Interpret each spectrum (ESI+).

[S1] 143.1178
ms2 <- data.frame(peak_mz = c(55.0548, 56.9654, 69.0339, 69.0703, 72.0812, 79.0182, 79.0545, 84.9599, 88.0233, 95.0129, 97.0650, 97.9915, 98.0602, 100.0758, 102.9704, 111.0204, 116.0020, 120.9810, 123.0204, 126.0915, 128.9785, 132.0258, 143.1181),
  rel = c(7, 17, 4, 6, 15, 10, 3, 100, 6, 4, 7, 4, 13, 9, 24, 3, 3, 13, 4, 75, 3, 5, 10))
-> Precursor loses NH3 to 126.0915, C2H7N to 98.0602. Ion formula C7H15N2O+; adduct and structure open. A better scan would help confirm this. Some main peaks are unassigned, so the spectrum may be mixed. RT 0.7 min.

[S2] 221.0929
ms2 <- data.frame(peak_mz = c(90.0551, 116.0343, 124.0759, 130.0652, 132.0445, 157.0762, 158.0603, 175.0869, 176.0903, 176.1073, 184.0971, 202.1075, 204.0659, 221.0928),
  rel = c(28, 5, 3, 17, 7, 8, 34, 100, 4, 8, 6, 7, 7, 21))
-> Precursor loses CH2O2 to 175.0869. Tentatively Oxindolylalanine, NC(CC1C(=O)Nc2ccccc21)C(=O)O (C11H12N2O3, [M+H]+). (p = 0.55). RT 0.7 min.
Ranked candidates for C11H12N2O3 [M+H]+: 0.55 Oxindolylalanine, NC(CC1C(=O)Nc2ccccc21)C(=O)O | 0.04 2-(3-amino-2-oxo-3,4-dihydro-1H-quinolin-4-yl)acetic acid, NC1C(=O)Nc2ccccc2C1CC(=O)O | 0.04 2-amino-3-(3-hydroxyindol-3-yl)propanoic acid, NC(CC1(O)C=Nc2ccccc21)C(=O)O | 0.04 O=C(O)C1CC2(O)c3ccccc3NC2N1 | 0.33 other

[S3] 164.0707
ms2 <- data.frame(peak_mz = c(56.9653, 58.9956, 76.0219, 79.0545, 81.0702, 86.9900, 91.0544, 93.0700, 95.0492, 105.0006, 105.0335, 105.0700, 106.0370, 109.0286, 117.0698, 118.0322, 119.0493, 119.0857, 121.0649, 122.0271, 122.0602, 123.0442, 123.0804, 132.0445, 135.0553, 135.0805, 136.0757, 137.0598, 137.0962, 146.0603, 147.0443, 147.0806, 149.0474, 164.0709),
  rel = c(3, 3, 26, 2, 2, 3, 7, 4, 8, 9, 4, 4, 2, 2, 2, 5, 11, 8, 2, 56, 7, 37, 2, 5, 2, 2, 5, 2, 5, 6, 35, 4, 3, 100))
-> Precursor loses NH3 to 147.0443, H2O to 146.0603, C2H2O to 122.0602, CH3NO to 119.0493. Ion formula C9H10NO2+; adduct and structure open. (p = 0.98). RT 0.8 min.

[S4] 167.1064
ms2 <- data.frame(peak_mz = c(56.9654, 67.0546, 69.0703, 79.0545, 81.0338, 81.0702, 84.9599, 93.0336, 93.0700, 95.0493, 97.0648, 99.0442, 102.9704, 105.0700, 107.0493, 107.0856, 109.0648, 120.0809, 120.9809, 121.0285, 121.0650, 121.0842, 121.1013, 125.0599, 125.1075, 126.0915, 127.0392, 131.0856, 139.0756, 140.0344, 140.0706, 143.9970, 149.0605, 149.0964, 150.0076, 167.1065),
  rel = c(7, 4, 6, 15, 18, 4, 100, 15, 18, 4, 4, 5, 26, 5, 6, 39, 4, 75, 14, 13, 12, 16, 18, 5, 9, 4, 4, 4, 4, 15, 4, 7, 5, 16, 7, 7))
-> Precursor loses H2O to 149.0964, CH2O2 to 121.1013, C2H6O to 121.0650, C2H4O2 to 107.0856. By mass alone: 120.0809 C8H10N+, 107.0856 C8H11+, 81.0338 C5H5O+. Often a marker: 120.0809 (phenylalanine immonium); isomers are possible. RT 0.8 min.

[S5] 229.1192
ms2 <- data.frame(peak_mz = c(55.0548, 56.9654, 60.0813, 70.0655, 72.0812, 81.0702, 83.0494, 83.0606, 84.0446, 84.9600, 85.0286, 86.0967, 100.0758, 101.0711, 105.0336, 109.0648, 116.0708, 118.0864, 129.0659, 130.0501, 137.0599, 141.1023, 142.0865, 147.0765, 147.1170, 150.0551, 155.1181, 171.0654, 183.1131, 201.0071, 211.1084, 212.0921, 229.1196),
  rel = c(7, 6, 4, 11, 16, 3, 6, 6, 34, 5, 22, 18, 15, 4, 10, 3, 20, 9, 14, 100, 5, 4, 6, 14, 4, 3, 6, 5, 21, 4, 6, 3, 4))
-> Precursor loses CH2O2 to 183.1131, C5H7NO3 to 100.0758. Best ion formula, uncertain: C10H17N2O4+. A better scan would help confirm this. (p = 0.74). RT 0.8 min.

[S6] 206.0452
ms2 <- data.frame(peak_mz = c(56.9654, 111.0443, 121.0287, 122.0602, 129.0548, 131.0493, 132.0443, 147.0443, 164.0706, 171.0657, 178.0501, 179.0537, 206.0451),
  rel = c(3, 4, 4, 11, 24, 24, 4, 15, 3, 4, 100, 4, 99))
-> Precursor loses CO to 178.0501. Likely formula C10H7NO4 ([M+H]+, ion C10H8NO4+). (p = 0.79). RT 0.8 min.
Ranked candidates for C10H7NO4 [M+H]+: 0.21 xanthurenic acid, O=C(O)c1cc(O)c2cccc(O)c2n1 | 0.05 (8-hydroxy-4-oxo-1H-quinolin-2-yl) formate, O=COc1cc(=O)c2cccc(O)c2[nH]1 | 0.74 other

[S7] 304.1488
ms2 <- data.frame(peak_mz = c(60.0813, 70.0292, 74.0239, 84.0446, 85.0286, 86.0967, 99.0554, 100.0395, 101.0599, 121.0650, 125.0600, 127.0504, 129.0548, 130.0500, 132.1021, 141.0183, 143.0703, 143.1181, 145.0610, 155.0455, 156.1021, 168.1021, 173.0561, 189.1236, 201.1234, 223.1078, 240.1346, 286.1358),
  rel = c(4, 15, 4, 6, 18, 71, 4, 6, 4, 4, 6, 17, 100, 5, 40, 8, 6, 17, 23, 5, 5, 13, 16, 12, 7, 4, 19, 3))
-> Likely formula C12H21N3O6 ([M+H]+, ion C12H22N3O6+). A better scan would help confirm this. (p = 0.83). RT 0.8 min.

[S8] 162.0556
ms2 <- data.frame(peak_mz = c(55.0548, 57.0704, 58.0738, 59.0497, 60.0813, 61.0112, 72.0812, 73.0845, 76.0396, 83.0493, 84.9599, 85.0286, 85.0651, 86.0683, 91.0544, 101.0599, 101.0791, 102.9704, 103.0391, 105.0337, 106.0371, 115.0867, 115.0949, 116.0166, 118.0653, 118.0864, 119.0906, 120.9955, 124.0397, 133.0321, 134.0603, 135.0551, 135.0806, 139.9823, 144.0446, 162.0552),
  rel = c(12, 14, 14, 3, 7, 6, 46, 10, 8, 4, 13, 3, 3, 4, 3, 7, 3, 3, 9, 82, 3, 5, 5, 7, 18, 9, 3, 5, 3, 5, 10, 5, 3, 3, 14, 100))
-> Precursor loses H2O to 144.0446, CO to 134.0603, CO2 to 118.0653. Ion formula C9H8NO2+; adduct and structure open. RT 0.8 min.

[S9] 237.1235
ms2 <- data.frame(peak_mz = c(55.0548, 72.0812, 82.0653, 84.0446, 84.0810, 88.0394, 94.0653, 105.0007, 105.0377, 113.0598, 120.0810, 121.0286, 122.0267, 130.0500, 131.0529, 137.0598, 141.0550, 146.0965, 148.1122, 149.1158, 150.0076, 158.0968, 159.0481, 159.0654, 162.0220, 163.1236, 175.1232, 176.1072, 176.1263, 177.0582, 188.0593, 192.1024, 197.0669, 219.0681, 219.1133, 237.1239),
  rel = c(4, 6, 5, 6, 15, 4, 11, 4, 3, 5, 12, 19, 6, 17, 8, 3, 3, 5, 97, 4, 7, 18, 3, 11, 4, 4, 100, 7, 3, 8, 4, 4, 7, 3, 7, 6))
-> Ion formula C12H17N2O3+; adduct and structure open. (p = 1.00). RT 0.8 min.
Ranked candidates for C12H18N2O4 [M+H-H2O]+: 0.25 pyrraline, NC(CCCCn1c(C=O)ccc1CO)C(=O)O | 0.75 other

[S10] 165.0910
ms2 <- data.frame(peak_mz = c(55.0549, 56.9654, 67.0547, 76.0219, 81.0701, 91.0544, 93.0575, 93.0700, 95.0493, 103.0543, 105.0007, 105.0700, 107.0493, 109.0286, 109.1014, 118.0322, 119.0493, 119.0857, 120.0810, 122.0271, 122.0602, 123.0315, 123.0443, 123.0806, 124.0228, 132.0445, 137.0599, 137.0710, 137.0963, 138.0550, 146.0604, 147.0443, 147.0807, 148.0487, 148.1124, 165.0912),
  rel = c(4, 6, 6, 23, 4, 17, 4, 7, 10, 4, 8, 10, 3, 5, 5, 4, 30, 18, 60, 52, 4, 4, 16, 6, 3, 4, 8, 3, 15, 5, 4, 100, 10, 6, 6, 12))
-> Precursor loses CO to 137.0963, C3H6 to 123.0443, CH2O2 to 119.0857, C2H6O to 119.0493. By mass alone: 120.0810 C8H10N+, 119.0857 C9H11+, 91.0544 C7H7+. Often a marker: 120.0810 (phenylalanine immonium), 91.0544 (benzyl or tropylium); isomers are possible. RT 0.9 min.

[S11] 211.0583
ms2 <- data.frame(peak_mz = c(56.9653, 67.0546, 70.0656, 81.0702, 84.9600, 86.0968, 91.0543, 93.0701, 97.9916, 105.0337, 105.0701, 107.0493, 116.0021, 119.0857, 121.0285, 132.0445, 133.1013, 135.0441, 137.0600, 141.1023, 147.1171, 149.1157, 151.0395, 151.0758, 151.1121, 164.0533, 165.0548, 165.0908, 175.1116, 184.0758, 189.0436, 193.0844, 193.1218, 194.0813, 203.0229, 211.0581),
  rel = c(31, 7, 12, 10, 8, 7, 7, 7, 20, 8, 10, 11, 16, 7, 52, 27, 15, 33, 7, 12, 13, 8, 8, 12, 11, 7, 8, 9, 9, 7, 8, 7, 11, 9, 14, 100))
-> By mass alone: 91.0543 C7H7+, 81.0702 C6H9+, 67.0546 C5H7+. RT 0.9 min.

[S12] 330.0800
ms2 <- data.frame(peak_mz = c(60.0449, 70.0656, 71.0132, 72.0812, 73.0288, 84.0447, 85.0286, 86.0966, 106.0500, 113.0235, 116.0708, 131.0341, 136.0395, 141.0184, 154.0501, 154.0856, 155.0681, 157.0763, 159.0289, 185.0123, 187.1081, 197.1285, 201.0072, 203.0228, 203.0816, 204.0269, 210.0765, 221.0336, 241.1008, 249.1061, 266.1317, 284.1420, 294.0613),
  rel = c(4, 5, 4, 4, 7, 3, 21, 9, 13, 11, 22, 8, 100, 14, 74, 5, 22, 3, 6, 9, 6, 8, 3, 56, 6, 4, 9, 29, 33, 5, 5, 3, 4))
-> Likely formula C13H15NO9 ([M+H]+, ion C13H16NO9+). A better scan would help confirm this. (p = 0.80). RT 0.9 min.

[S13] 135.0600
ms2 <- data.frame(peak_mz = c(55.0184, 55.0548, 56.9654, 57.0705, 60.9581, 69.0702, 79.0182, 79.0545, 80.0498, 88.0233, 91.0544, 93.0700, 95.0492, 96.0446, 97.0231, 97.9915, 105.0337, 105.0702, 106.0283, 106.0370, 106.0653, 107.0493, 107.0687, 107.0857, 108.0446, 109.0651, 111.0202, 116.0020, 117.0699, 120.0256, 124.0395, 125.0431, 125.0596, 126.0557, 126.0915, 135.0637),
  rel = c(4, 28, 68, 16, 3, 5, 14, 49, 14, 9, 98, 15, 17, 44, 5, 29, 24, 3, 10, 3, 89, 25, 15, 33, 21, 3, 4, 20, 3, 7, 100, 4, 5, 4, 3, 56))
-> By mass alone: 57.0705 C4H9+, 55.0548 C4H7+. RT 0.9 min.

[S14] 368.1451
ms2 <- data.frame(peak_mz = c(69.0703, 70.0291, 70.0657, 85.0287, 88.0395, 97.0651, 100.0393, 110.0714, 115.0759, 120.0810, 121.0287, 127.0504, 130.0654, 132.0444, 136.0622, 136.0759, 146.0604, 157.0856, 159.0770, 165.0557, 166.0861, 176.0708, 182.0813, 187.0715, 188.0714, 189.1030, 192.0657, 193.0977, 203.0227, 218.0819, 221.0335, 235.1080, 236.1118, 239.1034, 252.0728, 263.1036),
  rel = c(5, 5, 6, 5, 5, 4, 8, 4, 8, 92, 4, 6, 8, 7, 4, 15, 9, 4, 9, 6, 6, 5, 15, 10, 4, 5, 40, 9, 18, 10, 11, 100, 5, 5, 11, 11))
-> Tentatively Asp-Phe-Ser, NC(CC(=O)O)C(=O)NC(Cc1ccccc1)C(=O)NC(CO)C(=O)O or a related isomer (C16H21N3O7, [M+H]+). (p = 0.52). RT 0.9 min.
Ranked candidates for C16H21N3O7 [M+H]+: 0.41 Asp-Phe-Ser, NC(CC(=O)O)C(=O)NC(Cc1ccccc1)C(=O)NC(CO)C(=O)O | 0.05 Phe-Asp-Ser, NC(Cc1ccccc1)C(=O)NC(CC(=O)O)C(=O)NC(CO)C(=O)O | 0.54 other

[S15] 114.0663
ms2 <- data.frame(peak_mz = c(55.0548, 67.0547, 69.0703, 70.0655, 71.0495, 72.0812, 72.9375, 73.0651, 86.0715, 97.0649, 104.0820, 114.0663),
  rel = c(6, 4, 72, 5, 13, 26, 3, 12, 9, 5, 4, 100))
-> Precursor loses CO to 86.0715. Best ion formula, uncertain: C4H8N3O+. The call may need more than this one scan. RT 0.9 min.

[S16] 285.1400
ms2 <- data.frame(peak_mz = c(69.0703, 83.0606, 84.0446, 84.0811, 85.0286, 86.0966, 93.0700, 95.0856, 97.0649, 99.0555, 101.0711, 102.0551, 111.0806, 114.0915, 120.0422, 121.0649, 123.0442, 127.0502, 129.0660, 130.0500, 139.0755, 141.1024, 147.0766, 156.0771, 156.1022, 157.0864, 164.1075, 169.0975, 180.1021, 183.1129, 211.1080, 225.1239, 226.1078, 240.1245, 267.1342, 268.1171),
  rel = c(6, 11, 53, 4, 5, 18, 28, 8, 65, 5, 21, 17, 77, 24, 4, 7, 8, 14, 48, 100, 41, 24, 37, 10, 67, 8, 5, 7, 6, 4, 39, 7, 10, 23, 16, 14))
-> By mass alone: 156.1022 C8H14NO2+, 129.0660 C5H9N2O2+, 84.0446 C4H6NO+. Often a marker: 84.0446 (glutamate or glutamine fragment); isomers are possible. RT 1.0 min.

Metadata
Organism or sample type: Homo sapiens
Instrument: Q Exactive
Clinical group: healthy
Extract: methanol
Material: urine
Method: C18 positive ESI, Q Exactive
Title: Amerindians UrbanizationGradient
